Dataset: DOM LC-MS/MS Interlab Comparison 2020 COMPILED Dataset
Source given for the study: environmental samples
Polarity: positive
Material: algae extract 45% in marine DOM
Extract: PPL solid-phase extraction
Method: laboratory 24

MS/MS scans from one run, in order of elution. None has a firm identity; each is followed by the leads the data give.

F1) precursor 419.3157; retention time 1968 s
major (over 25%): 71.086; 149.024. moderate (5 to 25%): 57.070; 85.101; 127.148. minor (up to 5%): 167.034; 199.096.
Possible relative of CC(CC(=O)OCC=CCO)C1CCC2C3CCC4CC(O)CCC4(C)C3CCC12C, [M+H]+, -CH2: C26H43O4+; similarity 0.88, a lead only. Formula candidates: C26H43O4+, score 0.82. If right, neutral C26H42O4, [M+H]+. Assuming C26H43O4+: fragment formulas: 149.024 C8H5O3+, 127.148 C9H19+, 85.101 C6H13+, 71.086 C5H11+, 57.070 C4H9+.

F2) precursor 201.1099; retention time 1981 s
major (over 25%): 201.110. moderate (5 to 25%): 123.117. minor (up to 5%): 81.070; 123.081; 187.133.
Ion formula probably C8H18NaO4+. The call may need more than this one scan.

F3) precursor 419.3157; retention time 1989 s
major (over 25%): 71.086; 85.101; 149.024. moderate (5 to 25%): 57.070; 167.034; 220.093. minor (up to 5%): 64.016; 111.926; 119.889; 127.148; 170.221; 175.954; 208.831; 367.991.
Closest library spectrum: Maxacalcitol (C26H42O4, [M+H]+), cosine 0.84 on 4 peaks; too weak to name it. Formula candidates: C26H43O4+, score 0.88. If right, neutral C26H42O4, [M+H]+. Assuming C26H43O4+: fragments: 167.034 C8H7O4+, 149.024 C8H5O3+, 85.101 C6H13+, 71.086 C5H11+, 57.070 C4H9+.

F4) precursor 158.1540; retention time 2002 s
major (over 25%): 158.154 [C9H20NO+ (precursor)]. moderate (5 to 25%): 98.905; 102.091 [C5H12NO+ (loss of C4H8)].
C9H20NO+; most likely C9H19NO as [M+H]+. No structure assigned. A better scan would help confirm this.
Chance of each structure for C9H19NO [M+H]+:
N-tert-butyl-2,2-dimethylpropanamide, CC(C)(C)NC(=O)C(C)(C)C 0.08
3-(tert-butylamino)pentan-2-one, CCC(NC(C)(C)C)C(C)=O 0.03
none of these 0.89

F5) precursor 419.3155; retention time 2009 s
major (over 25%): 71.086; 85.101; 149.024. moderate (5 to 25%): 57.070; 167.034. minor (up to 5%): 93.888; 111.854; 124.092; 127.149; 162.973; 245.828.
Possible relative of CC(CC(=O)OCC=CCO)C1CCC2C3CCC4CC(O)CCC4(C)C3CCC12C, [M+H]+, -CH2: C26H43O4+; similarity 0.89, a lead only. Formula candidates: C26H43O4+, score 0.86. If right, neutral C26H42O4, [M+H]+. Assuming C26H43O4+: fragment formulas: 167.034 C8H7O4+, 149.024 C8H5O3+, 85.101 C6H13+, 71.086 C5H11+, 57.070 C4H9+.

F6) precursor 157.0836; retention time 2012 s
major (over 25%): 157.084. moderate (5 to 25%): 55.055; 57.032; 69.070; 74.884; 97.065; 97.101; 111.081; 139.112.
Ion formula probably C6H14NaO3+. The call may need more than this one scan.

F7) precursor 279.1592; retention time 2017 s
major (over 25%): 149.024 [C8H5O3+ (loss of C8H18O)]. moderate (5 to 25%): 57.070 [C4H9+]; 85.933; 121.142; 279.157 [C16H23O4+ (precursor)].
C16H23O4+; most likely C16H22O4 as [M+H]+. No structure assigned. Likely class: Benzene and substituted derivatives.
Chance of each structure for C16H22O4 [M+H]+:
Dibutyl phthalate, CCCCOC(=O)c1ccccc1C(=O)OCCCC 0.26
Diisobutyl phthalate, CC(C)COC(=O)c1ccccc1C(=O)OCC(C)C 0.15
MEHP, CCCCC(CC)COC(=O)c1ccccc1C(=O)O 0.05
Octyl hydrogen phthalate, CCCCCCCCOC(=O)c1ccccc1C(=O)O 0.04
none of these 0.50

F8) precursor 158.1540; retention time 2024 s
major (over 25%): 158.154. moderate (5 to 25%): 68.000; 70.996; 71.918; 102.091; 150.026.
C9H20NO+; most likely C9H19NO as [M+H]+. No structure assigned.

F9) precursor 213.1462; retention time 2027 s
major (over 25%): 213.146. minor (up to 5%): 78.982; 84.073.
Ion formula C10H22NaO3+; adduct and structure open. Another ion of the same compound would help confirm this.

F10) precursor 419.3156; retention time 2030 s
major (over 25%): 71.086; 85.101; 149.024. moderate (5 to 25%): 57.070; 167.034; 218.863. minor (up to 5%): 50.002; 58.991; 102.117; 247.124; 253.005; 343.000; 390.875.
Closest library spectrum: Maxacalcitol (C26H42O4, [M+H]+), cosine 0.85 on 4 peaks; too weak to name it. Formula candidates: C26H43O4+, score 0.85. If right, neutral C26H42O4, [M+H]+. Assuming C26H43O4+: assigned ions: 167.034 C8H7O4+, 149.024 C8H5O3+, 85.101 C6H13+, 71.086 C5H11+, 57.070 C4H9+.

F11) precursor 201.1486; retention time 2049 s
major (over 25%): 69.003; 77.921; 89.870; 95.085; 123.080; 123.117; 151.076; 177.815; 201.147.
Ion formula probably C11H21O3+.

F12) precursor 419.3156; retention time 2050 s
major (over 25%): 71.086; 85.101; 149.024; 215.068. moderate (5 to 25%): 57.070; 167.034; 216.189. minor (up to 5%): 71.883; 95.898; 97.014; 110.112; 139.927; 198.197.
Small ions: 85.101 C6H13+, 71.086 C5H11+, 57.070 C4H9+.

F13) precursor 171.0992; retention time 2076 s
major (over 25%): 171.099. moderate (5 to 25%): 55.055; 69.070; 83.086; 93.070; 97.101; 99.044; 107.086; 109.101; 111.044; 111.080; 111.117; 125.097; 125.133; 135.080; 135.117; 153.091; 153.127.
Small ions: 111.044 C6H7O2+, 99.044 C5H7O2+.

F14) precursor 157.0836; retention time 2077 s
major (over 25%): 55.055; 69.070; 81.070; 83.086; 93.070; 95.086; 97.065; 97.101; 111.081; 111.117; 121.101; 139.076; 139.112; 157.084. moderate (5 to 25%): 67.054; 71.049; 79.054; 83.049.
C6H14NaO3+; most likely C6H14O3 as [M+Na]+. No structure assigned.

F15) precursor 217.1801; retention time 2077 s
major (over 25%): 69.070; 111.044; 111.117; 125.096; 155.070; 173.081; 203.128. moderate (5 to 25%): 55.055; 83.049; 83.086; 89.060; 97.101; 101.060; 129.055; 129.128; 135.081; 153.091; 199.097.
C12H25O3+; most likely C12H24O3 as [M+H]+. No structure assigned.

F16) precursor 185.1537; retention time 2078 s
major (over 25%): 55.055 [C4H7+ (loss of C7H14O2)]; 69.070 [C5H9+ (loss of C6H12O2)]; 83.085 [C6H11+ (loss of C5H10O2)]; 93.070 [C7H9+ (loss of C4H12O2)]; 97.065 [C6H9O+ (loss of C5H12O)]; 97.101 [C7H13+ (loss of C4H8O2)]; 107.086 [C8H11+ (loss of C3H10O2)]; 109.065; 109.101 [C8H13+ (loss of C3H8O2)]; 117.980; 121.101 [C9H13+ (loss of C2H8O2)]; 125.096 [C8H13O+ (loss of C3H8O)]; 139.112 [C9H15O+ (loss of C2H6O)]; 149.096; 149.133 [C11H17+ (loss of 2 H2O)]; 167.107; 167.143 [C11H19O+ (loss of H2O)]; 185.154 [C11H21O2+ (precursor)].
Ion formula C11H21O2+; adduct and structure open.

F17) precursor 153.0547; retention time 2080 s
major (over 25%): 107.086; 111.044 [C6H7O2+ (loss of C2H2O)]; 125.060 [C7H9O2+ (loss of CO)]; 135.117; 153.055 [C8H9O3+ (precursor)]. moderate (5 to 25%): 81.070 [C6H9+ (loss of C2O3)]; 83.049 [C5H7O+ (loss of C3H2O2)]; 93.034 [C6H5O+ (loss of C2H4O2)]; 93.070; 95.049 [C6H7O+ (loss of C2H2O2)]; 95.086; 97.028 [C5H5O2+ (loss of C3H4O)]; 97.065 [C6H9O+ (loss of C2O2)]; 109.065 [C7H9O+ (loss of CO2)]; 109.101; 111.081; 125.096; 135.081.
C8H9O3+; most likely C8H8O3 as [M+H]+. No structure assigned.

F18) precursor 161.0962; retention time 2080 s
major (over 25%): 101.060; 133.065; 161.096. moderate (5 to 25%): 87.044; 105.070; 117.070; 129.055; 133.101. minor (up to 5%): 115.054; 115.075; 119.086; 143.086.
Ion formula C11H13O+; adduct and structure open.

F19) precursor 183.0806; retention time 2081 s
major (over 25%): 105.034 [C7H5O+ (loss of C6H6)]; 183.081 [C13H11O+ (precursor)]. moderate (5 to 25%): 81.070; 95.086; 98.984; 109.101; 113.964; 123.080; 123.117; 127.016; 131.975; 137.096; 137.133; 147.117; 165.091; 165.128. minor (up to 5%): 95.049 [C6H7O+ (loss of C7H4)]; 119.086.
[M+H]+ of C13H10O; a weak lead is Benzophenone, O=C(c1ccccc1)c1ccccc1 or something close to it.
Chance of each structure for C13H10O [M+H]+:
Benzophenone, O=C(c1ccccc1)c1ccccc1 0.36
none of these 0.64

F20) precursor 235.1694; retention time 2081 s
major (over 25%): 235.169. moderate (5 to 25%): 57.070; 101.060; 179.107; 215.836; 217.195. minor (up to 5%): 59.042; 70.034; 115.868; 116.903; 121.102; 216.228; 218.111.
Ion formula C15H23O2+; adduct and structure open. A better scan would help confirm this.

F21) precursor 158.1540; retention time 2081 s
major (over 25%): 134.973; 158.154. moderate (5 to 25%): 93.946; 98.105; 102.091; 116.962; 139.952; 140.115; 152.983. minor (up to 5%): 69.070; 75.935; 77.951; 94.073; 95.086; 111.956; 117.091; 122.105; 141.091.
Ion formula C9H20NO+; adduct and structure open. A better scan would help confirm this.

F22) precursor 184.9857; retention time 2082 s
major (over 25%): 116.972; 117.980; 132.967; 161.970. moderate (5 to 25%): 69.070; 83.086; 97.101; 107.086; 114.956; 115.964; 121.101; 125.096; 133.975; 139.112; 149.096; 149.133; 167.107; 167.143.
Reads as inorganic or metal-containing ion. A better scan would help confirm this.

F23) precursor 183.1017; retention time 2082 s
major (over 25%): 105.034 [C7H5O+ (loss of C3H10O2)]. moderate (5 to 25%): 81.070 [C6H9+ (loss of C4H6O3)]; 95.086 [C7H11+ (loss of C3H4O3)]; 98.984; 109.101 [C8H13+ (loss of C2H2O3)]; 113.964; 123.081 [C8H11O+ (loss of C2H4O2)]; 123.117; 127.016; 131.974; 137.096 [C9H13O+ (loss of CH2O2)]; 137.133; 159.969; 165.091 [C10H13O2+ (loss of H2O)]; 165.128; 183.102 [C10H15O3+ (precursor)]. minor (up to 5%): 141.959; 147.117.
C10H15O3+; most likely C10H14O3 as [M+H]+. No structure assigned.

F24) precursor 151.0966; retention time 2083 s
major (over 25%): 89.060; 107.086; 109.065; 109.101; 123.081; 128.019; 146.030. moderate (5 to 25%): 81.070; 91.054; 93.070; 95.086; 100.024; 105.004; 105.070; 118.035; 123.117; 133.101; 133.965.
C6H15O4+; most likely C6H14O4 as [M+H]+. No structure assigned. Much of the strong signal is not assigned to this ion.

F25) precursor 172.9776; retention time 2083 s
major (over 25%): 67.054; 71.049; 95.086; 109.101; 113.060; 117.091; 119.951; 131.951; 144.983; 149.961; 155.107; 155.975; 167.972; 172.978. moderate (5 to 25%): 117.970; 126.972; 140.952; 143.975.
Mass differences fit CO to 144.983, CH4O to 140.952, CH2O2 to 126.972.
